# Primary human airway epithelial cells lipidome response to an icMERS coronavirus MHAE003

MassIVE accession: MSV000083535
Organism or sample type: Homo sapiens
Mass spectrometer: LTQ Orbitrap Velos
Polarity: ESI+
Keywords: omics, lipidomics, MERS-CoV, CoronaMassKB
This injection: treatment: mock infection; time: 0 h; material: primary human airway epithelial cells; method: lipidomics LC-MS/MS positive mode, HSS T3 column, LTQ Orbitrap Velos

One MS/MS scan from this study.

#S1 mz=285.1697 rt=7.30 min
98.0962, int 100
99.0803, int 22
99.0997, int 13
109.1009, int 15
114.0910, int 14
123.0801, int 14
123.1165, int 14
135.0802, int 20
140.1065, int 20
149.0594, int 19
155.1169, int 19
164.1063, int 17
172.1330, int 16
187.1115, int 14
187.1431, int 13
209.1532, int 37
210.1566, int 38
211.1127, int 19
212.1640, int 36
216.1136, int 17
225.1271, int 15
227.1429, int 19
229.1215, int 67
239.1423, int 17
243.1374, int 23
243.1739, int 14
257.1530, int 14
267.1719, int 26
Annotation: Precursor loses C6H10O5 to 123.1165. Small ions: 123.1165 C9H15+, 109.1009 C8H13+, 98.0962 C6H12N+. No confident formula. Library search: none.
